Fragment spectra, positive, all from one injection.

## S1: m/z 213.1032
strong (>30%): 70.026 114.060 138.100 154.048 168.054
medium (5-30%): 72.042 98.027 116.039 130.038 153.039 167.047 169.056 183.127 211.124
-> Unassigned. Elutes at 109 s.

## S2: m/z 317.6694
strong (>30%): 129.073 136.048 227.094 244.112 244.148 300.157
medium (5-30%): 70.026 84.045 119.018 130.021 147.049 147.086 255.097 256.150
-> Low-mass fragments fit 84.045 C4H6NO+. Commonly read as 84.045 (glutamate or glutamine fragment), though other structures fit. Elutes at 116 s.

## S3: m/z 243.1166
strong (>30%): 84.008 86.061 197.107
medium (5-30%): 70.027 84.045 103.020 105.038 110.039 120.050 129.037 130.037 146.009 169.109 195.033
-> Low-mass fragments fit 169.109 C7H13N4O+, 86.061 C4H8NO+, 84.045 C4H6NO+, 84.008 C3H2NO2+. Elutes at 124 s.

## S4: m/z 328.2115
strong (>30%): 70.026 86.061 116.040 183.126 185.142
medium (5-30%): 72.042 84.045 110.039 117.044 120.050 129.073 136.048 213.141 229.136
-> Low-mass fragments fit 86.061 C4H8NO+, 84.045 C4H6NO+. Elutes at 130 s.

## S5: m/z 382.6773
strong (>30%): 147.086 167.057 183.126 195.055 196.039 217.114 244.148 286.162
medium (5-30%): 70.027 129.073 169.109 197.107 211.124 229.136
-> Unknown. Elutes at 132 s.

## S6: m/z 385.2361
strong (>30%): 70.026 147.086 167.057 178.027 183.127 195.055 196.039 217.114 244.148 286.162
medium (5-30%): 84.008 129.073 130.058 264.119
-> Low-mass fragments fit 84.008 C3H2NO2+. Elutes at 139 s.

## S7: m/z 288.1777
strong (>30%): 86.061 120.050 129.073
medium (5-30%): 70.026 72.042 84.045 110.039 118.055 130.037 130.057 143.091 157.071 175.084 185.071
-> Likely magnesium adduct ion: MgC11H26N3O4+. Elutes at 139 s.

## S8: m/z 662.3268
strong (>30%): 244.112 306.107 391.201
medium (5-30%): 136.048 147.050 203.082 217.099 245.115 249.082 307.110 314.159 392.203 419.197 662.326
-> Unassigned. Elutes at 145 s.

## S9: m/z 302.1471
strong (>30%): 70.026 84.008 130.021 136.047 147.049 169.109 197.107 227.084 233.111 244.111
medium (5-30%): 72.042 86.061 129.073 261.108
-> Low-mass fragments fit 86.061 C4H8NO+, 84.008 C3H2NO2+. Elutes at 147 s.

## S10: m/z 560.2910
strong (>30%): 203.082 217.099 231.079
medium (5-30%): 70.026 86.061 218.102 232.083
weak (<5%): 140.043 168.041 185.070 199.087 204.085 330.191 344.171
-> No confident match or formula. Elutes at 147 s.

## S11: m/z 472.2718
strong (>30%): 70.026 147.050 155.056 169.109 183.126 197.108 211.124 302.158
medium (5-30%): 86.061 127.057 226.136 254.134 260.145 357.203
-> Low-mass fragments fit 86.061 C4H8NO+. Elutes at 148 s.

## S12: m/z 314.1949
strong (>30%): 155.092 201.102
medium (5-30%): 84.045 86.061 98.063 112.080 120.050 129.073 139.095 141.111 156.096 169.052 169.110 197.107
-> Low-mass fragments fit 86.061 C4H8NO+, 84.045 C4H6NO+. Elutes at 151 s.

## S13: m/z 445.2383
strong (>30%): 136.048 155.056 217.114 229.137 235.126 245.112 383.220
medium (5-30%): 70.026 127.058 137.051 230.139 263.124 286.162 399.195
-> Likely magnesium adduct ion: MgC17H38N2O8Na+. Elutes at 203 s.

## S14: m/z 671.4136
strong (>30%): 473.271 [C20H37N6O7+] 474.275
medium (5-30%): 120.051 217.115 229.136 245.111 [C8H15N5O4+•] 279.156 [C12H19N6O2+] 342.171 360.182 [C21H22N5O+] 376.215 [C24H28N2O2+•] 377.218 475.277
weak (<5%): 70.026 195.091 [C13H11N2+]
-> Ion formula probably C35H55N6O7+. The call may need more than this one scan. Elutes at 207 s.

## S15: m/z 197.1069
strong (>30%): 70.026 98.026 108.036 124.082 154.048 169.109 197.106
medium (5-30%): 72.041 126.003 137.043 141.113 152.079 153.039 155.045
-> Unknown. Elutes at 243 s.

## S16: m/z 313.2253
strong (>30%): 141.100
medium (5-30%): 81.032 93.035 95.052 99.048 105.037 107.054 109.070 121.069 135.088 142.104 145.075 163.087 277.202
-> Unassigned. Elutes at 247 s.

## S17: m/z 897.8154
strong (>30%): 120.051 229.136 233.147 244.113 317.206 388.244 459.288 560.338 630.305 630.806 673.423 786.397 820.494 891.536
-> No annotation. Elutes at 249 s.

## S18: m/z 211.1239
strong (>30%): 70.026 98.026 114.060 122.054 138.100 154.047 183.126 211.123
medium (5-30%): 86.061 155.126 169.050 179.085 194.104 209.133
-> Not annotated. Elutes at 258 s.

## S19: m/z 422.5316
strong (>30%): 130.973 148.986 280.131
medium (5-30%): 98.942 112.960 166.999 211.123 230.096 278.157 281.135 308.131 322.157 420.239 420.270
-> Reads as inorganic or metal-containing ion. A better scan would help confirm this. Elutes at 268 s.

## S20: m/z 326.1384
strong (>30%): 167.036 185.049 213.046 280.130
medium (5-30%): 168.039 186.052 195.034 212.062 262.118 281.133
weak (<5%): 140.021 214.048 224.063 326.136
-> Ion C19H20NO4+, likely [M+H]+ of C19H19NO4; structure open. Elutes at 277 s.

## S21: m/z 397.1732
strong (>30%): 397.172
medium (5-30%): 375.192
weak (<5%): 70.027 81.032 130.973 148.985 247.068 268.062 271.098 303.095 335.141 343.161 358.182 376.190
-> Ion formula probably C20H26N2NaO5+. A better scan would help confirm this. Elutes at 277 s.

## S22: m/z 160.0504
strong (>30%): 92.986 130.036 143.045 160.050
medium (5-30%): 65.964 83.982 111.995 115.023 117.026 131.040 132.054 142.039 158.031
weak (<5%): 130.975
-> Mass differences fit H2O to 142.039. Elutes at 284 s.

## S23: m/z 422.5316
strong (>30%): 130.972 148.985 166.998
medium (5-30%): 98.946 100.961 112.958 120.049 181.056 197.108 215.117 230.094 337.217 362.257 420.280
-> Reads as inorganic or metal-containing ion. Elutes at 322 s.

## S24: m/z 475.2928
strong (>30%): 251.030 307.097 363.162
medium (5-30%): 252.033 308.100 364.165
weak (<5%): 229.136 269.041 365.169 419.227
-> Ion formula probably C26H35N8O+. Another ion of the same compound would help confirm this. Much of the strong signal is not assigned to this ion. Elutes at 343 s.

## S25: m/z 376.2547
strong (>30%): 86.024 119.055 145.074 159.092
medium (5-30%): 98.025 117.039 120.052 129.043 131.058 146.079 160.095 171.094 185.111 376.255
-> Low-mass fragments fit 159.092 C10H11N2+, 86.024 C3H4NO2+. Commonly read as 159.092 (tryptophan immonium), though other structures fit. Elutes at 343 s.

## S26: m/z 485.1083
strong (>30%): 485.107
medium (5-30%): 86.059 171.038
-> Reads as siloxane background ion. A better scan would help confirm this. Elutes at 347 s.

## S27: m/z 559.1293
strong (>30%): 559.129 [C26H25ClN6NaO3S+ (precursor)]
medium (5-30%): 263.123 360.182 [C21H22N5O+]
weak (<5%): 70.026 [CH5NNaO+] 223.046 [C6H9ClN6Na+] 225.038 226.030 284.994 299.050 301.046 342.164 356.066 357.057 361.184
-> Ion formula probably C26H25ClN6NaO3S+. A better scan would help confirm this. Elutes at 375 s.
Candidates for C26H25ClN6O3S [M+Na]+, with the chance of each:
0.08 N#CCCN(C1CCCC1)S(=O)(=O)c1ccc(Nc2ncc3c(n2)-c2ccc(Cl)cc2NC(=O)C3)cc1
0.03 [C-]#[N+]CCN(C1CCCC1)S(=O)(=O)c1ccc(Nc2ncc3c(n2)-c2ccc(Cl)cc2NC(=O)C3)cc1
0.89 not listed

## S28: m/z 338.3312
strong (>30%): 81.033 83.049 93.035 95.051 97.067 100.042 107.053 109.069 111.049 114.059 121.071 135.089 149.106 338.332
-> Low-mass fragments fit 83.049 C5H7O+, 81.033 C5H5O+. Elutes at 411 s.

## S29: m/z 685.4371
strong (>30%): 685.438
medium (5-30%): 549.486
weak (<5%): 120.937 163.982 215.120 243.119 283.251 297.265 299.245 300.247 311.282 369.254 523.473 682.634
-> Ion formula probably C37H67O7P2+. A better scan would help confirm this. Elutes at 425 s.

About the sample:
Sample origin: Staphylococcus sp.
Mass spectrometer: impact HD
Run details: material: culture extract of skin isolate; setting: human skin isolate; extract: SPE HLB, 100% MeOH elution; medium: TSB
Dataset: Human Skin Microbiome Isolates
